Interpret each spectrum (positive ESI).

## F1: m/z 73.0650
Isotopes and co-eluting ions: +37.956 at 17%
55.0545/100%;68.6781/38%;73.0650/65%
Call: Neutral losses: H2O to 55.0545. Ion formula C4H9O+; adduct and structure open. A better scan would help confirm this. Estimated probability 0.98. RT = 5.8 min CE 35.
Structure candidates for C4H8O [M+H]+, most likely first: 2-methylpropanal, CC(C)C=O (0.13); Butanone, CCC(C)=O (0.07); Butanal, CCCC=O (0.03); none of these (0.77)

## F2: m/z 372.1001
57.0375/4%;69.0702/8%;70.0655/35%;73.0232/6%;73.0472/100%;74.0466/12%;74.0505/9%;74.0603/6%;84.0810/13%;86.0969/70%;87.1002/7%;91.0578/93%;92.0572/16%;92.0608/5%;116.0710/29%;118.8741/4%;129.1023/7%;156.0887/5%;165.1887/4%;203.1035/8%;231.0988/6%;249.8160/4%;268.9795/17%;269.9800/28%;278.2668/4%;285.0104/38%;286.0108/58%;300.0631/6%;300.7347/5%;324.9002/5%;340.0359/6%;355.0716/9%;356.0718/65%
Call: Low-mass fragments fit 116.0710 C5H10NO2+, 86.0969 C5H12N+, 70.0655 C4H8N+. The spectrum may be mixed. RT = 5.9 min CE 35.

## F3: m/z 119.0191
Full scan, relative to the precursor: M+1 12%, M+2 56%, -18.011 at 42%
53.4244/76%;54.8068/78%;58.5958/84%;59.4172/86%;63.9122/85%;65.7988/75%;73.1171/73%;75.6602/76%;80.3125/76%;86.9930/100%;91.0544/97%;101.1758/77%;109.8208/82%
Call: Probably not a sample metabolite as such: magnesium adduct ion, MgC2H7O4+. A better scan would help confirm this. Estimated probability 0.73. RT = 5.9 min CE 35.

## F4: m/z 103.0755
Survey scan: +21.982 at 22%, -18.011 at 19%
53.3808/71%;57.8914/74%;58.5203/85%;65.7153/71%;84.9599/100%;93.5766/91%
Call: Ion formula probably C5H11O2+. A better scan would help confirm this. Much of the strong signal is not assigned to this ion. RT = 5.9 min CE 35.

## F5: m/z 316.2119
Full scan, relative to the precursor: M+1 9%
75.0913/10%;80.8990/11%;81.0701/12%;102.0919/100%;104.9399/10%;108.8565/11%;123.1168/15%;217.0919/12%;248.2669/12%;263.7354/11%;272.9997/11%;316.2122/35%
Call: Likely formula C16H29NO5 ([M+H]+, ion C16H30NO5+). A better scan would help confirm this. Estimated probability 0.85. RT = 5.9 min CE 35.
Structure candidates for C16H29NO5 [M+H]+, most likely first: COC(=O)CCC(=O)OCCN1C(C)(C)CC(O)CC1(C)C (0.09); CC1(C)CC(OC(=O)CCCC(=O)O)CC(C)(C)N1CCO (in silico) (0.03); none of these (0.88)

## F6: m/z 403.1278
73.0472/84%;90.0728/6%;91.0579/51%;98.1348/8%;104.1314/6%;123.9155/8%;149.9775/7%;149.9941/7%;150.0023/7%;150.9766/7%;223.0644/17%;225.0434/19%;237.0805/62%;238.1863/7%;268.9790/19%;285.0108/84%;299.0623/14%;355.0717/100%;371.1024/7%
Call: Likely siloxane background ion. Estimated probability 0.95. RT = 5.9 min CE 35.

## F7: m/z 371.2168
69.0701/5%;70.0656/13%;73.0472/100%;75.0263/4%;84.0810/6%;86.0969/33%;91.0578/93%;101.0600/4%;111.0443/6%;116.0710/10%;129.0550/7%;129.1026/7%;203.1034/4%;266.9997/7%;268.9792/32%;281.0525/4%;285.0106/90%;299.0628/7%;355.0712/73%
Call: Likely multiply charged ion. Another ion of the same compound would help confirm this. Estimated probability 0.90. The spectrum may be mixed. RT = 5.9 min CE 35.

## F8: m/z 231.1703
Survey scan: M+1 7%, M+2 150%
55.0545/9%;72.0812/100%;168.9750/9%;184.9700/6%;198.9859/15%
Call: Ion formula probably C11H23N2O3+. Class: Carboxylic acids and derivatives. A better scan would help confirm this. Estimated probability 0.71. RT = 5.9 min CE 35.
Structure candidates for C11H22N2O3 [M+H]+, most likely first: ValylIsoleucine, CCC(C)C(NC(=O)C(N)C(C)C)C(=O)O (0.09); Valylleucine, CC(C)CC(NC(=O)C(N)C(C)C)C(=O)O (0.03); none of these (0.88)

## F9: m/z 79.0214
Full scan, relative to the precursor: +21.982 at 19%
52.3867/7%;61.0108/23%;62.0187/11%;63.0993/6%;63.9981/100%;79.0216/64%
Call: Neutral losses: H2O to 61.0108. C2H6OS, seen as [M+H]+; assigned to Dimethyl sulfoxide, C[S+](C)[O-]. Estimated probability 0.90. RT = 5.9 min CE 35.
Structure candidates for C2H6OS [M+H]+, most likely first: Dimethyl sulfoxide, C[S+](C)[O-] (0.90); none of these (0.10)

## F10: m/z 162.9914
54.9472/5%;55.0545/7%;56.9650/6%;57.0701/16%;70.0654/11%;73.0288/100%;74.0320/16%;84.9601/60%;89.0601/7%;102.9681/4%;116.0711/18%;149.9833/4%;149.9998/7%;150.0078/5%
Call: Not annotated. The spectrum may be mixed. RT = 5.9 min CE 35.

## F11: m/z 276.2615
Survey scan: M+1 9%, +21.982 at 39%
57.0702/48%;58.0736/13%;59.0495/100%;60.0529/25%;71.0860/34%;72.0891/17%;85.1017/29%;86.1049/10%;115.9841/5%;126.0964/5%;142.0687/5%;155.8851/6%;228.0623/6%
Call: Likely formula C16H34O3 ([M+H]+, ion C16H35O3+). What was isolated is the M+1 isotope of that ion. Estimated probability 0.92. RT = 5.9 min CE 35.

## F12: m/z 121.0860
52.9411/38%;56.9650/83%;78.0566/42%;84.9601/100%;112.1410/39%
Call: Ion formula probably C5H13O3+. Much of the strong signal is not assigned to this ion. The spectrum may be mixed. RT = 5.9 min CE 35.

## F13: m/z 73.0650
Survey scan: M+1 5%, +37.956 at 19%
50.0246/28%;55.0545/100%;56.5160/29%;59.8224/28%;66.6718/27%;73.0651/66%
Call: Neutral losses: H2O to 55.0545. Likely formula C4H8O ([M+H]+, ion C4H9O+). RT = 5.9 min CE 35.

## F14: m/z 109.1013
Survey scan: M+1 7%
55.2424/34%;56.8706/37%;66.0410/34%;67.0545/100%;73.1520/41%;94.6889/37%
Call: Neutral losses: C3H6 to 67.0545. Ion formula C8H13+; adduct and structure open. A better scan would help confirm this. Much of the strong signal is not assigned to this ion. RT = 5.9 min CE 35.

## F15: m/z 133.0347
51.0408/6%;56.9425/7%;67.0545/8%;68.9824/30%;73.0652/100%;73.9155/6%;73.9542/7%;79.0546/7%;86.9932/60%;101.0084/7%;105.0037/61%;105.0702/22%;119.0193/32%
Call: Probably not a sample metabolite as such: magnesium adduct ion, MgC3H9O4+. Estimated probability 0.97. The spectrum may be mixed. RT = 5.9 min CE 35.

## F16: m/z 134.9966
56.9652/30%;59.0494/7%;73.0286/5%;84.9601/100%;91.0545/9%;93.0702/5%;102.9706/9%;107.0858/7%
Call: Probably not a sample metabolite as such: calcium adduct ion, CaC2H7O4+. Estimated probability 0.78. The spectrum may be mixed. RT = 5.9 min CE 35.

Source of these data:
Source: Vibrio cholerae
Instrument: Thermo Fusion Orbitrap
Study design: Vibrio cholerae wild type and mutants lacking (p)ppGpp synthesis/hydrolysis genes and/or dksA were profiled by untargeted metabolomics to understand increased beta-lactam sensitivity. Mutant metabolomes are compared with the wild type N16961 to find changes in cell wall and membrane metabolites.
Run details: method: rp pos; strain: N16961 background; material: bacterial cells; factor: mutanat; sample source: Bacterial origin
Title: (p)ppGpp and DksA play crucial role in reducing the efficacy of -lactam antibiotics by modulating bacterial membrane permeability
